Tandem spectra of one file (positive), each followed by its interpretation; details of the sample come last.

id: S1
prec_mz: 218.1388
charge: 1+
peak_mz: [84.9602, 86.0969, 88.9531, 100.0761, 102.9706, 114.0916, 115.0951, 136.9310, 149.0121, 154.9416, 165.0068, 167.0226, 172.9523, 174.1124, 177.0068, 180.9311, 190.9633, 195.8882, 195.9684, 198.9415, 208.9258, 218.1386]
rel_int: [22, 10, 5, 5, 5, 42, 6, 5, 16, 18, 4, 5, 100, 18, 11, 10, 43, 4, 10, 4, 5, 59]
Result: Best ion formula, uncertain: C10H20NO4+. Some main peaks are unassigned, so the spectrum may be mixed. Observed at 0.4 min.

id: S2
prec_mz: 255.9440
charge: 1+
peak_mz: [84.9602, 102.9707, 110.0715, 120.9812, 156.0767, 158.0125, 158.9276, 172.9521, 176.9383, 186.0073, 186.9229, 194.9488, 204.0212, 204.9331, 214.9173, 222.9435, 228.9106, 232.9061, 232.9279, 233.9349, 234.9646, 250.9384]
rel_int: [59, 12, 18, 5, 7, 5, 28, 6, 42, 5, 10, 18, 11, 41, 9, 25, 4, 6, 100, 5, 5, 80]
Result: Reads as inorganic or metal-containing ion. Observed at 0.4 min.

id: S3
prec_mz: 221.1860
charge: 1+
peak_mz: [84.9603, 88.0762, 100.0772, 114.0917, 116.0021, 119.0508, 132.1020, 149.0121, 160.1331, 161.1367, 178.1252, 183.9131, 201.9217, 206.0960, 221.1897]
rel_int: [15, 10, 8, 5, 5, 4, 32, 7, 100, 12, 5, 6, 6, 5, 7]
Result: Small ions: 88.0762 C4H10NO+. Tentative formulas, best first: C10H25N2O3+, score 0.12. Observed at 0.4 min.

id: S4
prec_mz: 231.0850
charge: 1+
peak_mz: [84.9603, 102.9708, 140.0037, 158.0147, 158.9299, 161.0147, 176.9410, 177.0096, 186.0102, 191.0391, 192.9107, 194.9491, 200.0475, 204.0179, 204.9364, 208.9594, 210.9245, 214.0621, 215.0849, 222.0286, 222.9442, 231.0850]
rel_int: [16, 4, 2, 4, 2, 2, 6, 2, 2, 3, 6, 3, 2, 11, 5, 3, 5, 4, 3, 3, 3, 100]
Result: Ion formula C9H12N4NaO2+; adduct and structure open. This ion alone may not settle the call. Observed at 0.4 min.

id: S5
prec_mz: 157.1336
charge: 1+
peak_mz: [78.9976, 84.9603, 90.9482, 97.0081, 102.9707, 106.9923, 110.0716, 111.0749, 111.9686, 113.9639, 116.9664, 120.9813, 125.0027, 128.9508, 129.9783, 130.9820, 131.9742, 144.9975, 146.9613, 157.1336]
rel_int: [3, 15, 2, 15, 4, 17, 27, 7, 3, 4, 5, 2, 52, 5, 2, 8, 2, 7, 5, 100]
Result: Best ion formula, uncertain: C8H17N2O+. This scan alone may not settle the call. Observed at 0.4 min.

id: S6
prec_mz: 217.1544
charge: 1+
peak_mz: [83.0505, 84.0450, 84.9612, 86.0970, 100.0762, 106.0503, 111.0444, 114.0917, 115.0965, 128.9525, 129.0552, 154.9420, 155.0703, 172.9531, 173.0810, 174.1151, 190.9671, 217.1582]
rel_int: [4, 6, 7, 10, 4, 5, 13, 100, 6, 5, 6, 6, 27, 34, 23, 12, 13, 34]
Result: C10H21N2O3+; most likely C10H20N2O3 as [M+H]+. No structure assigned. This scan alone may not settle the call. Observed at 0.4 min.
Peak assignments: 84.0450 C4H6NO+; 86.0970 C5H12N+; 100.0762 C5H10NO+; 106.0503 C3H8NO3+; 111.0444 C6H7O2+; 114.0917 C6H12NO+; 129.0552 C6H9O3+

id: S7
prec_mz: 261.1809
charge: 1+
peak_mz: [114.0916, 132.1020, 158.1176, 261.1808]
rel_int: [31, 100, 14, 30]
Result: Best ion formula, uncertain: C12H25N2O4+. Observed at 0.4 min.
Peak assignments: 114.0916 C6H12NO+; 132.1020 C6H14NO2+; 158.1176 C8H16NO2+; 261.1808 C12H25N2O4+ precursor

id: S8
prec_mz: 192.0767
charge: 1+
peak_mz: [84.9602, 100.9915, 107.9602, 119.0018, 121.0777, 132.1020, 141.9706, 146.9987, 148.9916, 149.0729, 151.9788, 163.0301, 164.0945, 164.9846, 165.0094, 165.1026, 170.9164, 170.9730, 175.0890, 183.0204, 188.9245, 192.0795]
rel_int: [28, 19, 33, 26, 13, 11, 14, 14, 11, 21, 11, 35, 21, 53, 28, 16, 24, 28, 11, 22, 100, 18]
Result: Best ion formula, uncertain: C9H10N3O2+. Some main peaks are unassigned, so the spectrum may be mixed. Observed at 0.4 min.

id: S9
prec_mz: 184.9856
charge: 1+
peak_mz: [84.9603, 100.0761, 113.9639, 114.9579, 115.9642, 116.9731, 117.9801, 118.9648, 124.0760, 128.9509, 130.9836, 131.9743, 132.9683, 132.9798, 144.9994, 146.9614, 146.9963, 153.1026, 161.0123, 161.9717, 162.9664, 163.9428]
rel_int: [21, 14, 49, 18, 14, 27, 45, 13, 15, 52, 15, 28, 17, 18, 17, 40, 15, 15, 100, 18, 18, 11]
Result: Reads as inorganic or metal-containing ion. Observed at 0.4 min.

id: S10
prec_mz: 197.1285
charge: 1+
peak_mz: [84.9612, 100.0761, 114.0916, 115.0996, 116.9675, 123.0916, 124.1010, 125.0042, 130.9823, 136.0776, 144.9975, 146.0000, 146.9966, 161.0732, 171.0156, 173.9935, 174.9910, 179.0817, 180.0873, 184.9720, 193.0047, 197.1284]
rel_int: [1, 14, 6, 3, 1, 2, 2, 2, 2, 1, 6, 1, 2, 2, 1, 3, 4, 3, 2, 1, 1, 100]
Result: Best ion formula, uncertain: C10H17N2O2+. Observed at 0.4 min.

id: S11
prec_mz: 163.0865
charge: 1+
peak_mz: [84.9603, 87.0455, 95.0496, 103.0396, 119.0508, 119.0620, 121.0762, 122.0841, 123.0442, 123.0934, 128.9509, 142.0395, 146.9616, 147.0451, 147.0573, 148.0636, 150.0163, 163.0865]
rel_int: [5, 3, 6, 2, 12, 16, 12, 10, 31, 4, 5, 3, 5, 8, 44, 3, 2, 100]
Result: Ion formula C9H11N2O+; adduct and structure open. This scan alone may not settle the call. Observed at 0.4 min.

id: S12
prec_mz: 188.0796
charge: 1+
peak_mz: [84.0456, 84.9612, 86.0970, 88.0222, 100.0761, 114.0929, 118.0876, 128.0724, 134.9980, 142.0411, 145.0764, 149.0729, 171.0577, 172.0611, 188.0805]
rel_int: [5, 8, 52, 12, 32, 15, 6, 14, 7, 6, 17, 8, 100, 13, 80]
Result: Ion formula C8H11N3NaO+; adduct and structure open. This ion alone may not settle the call. Some main peaks are unassigned, so the spectrum may be mixed. Observed at 0.4 min.

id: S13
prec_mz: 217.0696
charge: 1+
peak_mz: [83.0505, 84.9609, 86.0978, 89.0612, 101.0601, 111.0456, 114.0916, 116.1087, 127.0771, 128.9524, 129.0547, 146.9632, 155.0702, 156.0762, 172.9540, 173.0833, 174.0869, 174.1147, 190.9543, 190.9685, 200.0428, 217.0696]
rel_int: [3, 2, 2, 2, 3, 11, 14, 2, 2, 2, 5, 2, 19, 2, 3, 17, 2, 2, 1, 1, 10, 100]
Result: Ion formula C8H10N4NaO2+; adduct and structure open. This ion alone may not settle the call. Observed at 0.5 min.

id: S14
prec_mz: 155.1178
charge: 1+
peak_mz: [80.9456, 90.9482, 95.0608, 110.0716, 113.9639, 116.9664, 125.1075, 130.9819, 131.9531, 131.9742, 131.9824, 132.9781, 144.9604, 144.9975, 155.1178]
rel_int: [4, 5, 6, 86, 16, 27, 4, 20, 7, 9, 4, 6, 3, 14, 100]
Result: C8H15N2O+; most likely C8H14N2O as [M+H]+. No structure assigned. Observed at 0.5 min.

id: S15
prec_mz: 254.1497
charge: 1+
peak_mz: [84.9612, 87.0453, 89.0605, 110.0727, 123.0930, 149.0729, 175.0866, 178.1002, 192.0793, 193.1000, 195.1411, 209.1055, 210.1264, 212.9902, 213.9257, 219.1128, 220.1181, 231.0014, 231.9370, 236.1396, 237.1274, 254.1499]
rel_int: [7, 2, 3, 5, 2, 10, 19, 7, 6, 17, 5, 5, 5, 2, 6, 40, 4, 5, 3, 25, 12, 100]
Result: Best ion formula, uncertain: C12H20N3O3+. This ion alone may not settle the call. Observed at 0.5 min.
Peak assignments: 175.0866 C10H11N2O+; 178.1002 C11H14O2+•; 192.0793 C11H12O3+•; 209.1055 C11H15NO3+•; 219.1128 C12H15N2O2+; 236.1396 C12H18N3O2+; 254.1499 C12H20N3O3+ precursor

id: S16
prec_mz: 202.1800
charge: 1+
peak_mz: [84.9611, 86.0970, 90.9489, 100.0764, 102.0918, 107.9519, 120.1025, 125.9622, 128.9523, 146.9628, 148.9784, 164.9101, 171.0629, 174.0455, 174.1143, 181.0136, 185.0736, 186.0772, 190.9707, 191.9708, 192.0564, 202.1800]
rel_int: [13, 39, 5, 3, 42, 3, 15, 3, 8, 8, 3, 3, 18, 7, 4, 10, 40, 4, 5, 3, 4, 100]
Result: C11H24NO2+; most likely C11H23NO2 as [M+H]+. No structure assigned. Observed at 0.5 min.

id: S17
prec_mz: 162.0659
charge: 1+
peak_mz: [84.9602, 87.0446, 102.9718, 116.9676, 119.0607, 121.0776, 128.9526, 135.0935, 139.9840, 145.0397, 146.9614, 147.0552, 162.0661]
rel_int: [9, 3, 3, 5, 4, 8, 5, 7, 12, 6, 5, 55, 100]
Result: Ion formula C8H8N3O+; adduct and structure open. This scan alone may not settle the call. Observed at 0.5 min.

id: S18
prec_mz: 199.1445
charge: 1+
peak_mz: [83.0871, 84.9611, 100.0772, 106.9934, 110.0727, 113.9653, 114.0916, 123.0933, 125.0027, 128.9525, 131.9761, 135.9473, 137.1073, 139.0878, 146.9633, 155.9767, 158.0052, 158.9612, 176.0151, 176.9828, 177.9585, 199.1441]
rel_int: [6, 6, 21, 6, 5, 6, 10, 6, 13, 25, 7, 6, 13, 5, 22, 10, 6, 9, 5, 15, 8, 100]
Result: Best ion formula, uncertain: C10H19N2O2+. This ion alone may not settle the call. Observed at 0.5 min.

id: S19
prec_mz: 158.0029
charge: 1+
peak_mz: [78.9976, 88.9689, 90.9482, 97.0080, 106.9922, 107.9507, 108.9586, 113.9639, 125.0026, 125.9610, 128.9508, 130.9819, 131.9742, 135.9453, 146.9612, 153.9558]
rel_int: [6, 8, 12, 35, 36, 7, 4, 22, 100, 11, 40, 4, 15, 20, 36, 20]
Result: Reads as inorganic or metal-containing ion. This scan alone may not settle the call. Observed at 0.5 min.

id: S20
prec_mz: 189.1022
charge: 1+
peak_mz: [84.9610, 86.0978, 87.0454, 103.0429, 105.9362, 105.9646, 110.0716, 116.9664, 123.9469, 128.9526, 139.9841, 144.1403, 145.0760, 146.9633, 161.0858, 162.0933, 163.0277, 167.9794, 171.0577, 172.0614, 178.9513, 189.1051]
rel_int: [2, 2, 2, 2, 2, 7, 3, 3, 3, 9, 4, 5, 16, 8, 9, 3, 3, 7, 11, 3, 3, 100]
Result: Small ions: 145.0760 C9H9N2+. Observed at 0.5 min.

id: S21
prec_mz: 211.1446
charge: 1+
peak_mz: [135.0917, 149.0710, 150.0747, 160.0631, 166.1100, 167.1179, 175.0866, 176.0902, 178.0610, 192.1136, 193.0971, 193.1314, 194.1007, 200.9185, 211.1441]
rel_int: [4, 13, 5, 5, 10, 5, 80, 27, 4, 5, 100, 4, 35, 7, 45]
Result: C11H19N2O2+; most likely C11H18N2O2 as [M+H]+. No structure assigned. Some main peaks are unassigned, so the spectrum may be mixed. Observed at 0.5 min.

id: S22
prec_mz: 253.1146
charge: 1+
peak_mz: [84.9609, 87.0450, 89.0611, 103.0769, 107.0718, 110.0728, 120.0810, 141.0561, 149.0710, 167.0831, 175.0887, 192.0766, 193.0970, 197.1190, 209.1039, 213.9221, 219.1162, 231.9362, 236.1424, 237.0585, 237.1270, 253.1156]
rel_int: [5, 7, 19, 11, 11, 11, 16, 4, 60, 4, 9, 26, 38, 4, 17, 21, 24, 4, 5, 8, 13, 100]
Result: Unassigned. Observed at 0.5 min.

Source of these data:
Organism or sample type: Homo sapiens
Acquired on: Q Exactive
Preparation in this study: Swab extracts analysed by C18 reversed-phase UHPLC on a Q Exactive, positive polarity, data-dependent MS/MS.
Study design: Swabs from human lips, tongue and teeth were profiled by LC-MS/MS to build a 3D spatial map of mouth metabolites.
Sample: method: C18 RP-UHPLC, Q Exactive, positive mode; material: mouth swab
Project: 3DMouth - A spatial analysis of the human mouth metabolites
